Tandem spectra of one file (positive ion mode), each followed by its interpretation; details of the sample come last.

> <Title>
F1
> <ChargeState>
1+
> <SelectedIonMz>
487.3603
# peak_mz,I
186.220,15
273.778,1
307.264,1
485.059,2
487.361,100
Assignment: Tentative composition C25H52NaO7+. This scan alone may not settle the call. Elutes at 416 s.

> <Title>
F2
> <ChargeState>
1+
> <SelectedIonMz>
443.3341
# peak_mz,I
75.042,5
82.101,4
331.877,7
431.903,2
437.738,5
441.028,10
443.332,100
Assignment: Tentative composition C23H48NaO6+. This scan alone may not settle the call. Elutes at 446 s.

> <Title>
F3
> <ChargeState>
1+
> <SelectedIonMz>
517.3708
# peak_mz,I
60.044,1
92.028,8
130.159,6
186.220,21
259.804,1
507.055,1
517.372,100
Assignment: Low-mass fragments fit 130.159 C8H20N+, 60.044 C2H6NO+. Elutes at 474 s.

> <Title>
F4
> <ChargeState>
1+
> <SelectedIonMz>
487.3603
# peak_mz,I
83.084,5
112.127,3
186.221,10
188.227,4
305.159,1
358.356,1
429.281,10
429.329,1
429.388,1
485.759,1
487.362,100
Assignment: Tentative composition C25H52NaO7+. This scan alone may not settle the call. Elutes at 448 s.

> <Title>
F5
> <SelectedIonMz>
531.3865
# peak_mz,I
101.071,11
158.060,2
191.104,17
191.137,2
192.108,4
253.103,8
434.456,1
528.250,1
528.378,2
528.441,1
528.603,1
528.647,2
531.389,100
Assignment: Tentative composition C27H56NaO8+. Another ion of the same compound would help confirm this. Elutes at 424 s.

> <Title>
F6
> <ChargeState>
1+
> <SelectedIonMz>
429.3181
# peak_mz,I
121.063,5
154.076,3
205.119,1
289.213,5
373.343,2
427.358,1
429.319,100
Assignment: Composition C22H46NaO6+; not identified further. This scan alone may not settle the call. Elutes at 468 s.

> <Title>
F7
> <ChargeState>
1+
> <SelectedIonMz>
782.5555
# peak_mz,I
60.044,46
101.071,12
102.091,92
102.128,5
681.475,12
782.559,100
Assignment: Low-mass fragments fit 102.128 C6H16N+, 101.071 C4H9N2O+, 60.044 C2H6NO+. Elutes at 429 s.

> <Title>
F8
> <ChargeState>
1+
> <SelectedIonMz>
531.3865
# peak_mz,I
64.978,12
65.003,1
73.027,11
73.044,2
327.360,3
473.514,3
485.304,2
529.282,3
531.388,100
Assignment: Composition C27H56NaO8+; not identified further. Another ion of the same compound would help confirm this. Elutes at 464 s.

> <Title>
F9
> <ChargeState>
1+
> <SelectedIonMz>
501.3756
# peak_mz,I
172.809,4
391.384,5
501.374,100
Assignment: Tentative composition C26H54NaO7+. This scan alone may not settle the call. Elutes at 454 s.

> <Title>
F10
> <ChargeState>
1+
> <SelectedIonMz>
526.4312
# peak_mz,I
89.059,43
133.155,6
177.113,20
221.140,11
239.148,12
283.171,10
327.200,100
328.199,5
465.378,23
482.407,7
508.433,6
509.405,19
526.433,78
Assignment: Tentative composition C27H60NO8+. Elutes at 438 s.
Candidates for C27H56O8 [M+NH4]+, with the chance of each: CCCCCCCCCCCCCOCCOCCOCCOCCOCCOCCOCCO 14% | CCCCCCCCCCCC(C)OCCOCCOCCOCCOCCOCCOCCO (in silico) 4% | CC(C)CCCCCCCCCCOCCOCCOCCOCCOCCOCCOCCO 3% | none of these 79%

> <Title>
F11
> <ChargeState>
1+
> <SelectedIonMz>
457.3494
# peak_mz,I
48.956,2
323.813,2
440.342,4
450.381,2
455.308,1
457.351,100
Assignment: Tentative composition C24H50NaO6+. This scan alone may not settle the call. Elutes at 447 s.

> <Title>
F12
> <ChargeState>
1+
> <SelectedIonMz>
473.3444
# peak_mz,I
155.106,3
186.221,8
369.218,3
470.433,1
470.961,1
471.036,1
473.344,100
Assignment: Tentative composition C24H50NaO7+. This scan alone may not settle the call. Elutes at 438 s.

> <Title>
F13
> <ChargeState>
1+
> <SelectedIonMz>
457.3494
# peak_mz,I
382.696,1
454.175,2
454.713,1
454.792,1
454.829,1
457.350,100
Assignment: Tentative composition C24H50NaO6+. This scan alone may not settle the call. Elutes at 483 s.

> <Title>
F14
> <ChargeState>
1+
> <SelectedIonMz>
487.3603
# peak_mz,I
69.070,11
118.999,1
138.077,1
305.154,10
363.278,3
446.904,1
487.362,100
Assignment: Tentative composition C25H52NaO7+. This scan alone may not settle the call. Elutes at 480 s.
Candidates for C25H52O7 [M+Na]+, with the chance of each: CCCCCCCCCCCCCOCCOCCOCCOCCOCCOCCO 34% | CC(C)CCCCCCCCCCOCCOCCOCCOCCOCCOCCO 4% | none of these 62%

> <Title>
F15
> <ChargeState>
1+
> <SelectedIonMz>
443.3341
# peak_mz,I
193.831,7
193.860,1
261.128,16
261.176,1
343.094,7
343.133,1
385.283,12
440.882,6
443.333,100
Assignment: Tentative composition C23H48NaO6+. This scan alone may not settle the call. Elutes at 484 s.

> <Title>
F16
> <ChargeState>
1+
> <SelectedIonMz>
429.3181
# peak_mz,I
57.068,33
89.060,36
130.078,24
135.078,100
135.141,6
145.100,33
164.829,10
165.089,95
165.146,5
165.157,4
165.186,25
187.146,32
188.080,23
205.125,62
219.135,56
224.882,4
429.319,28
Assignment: Tentative composition C22H46NaO6+. This scan alone may not settle the call. Elutes at 426 s.

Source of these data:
Organism: Thapsia garganica
Preparation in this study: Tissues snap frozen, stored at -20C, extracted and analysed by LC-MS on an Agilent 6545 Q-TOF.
Project: Thapsia Chemical Defense
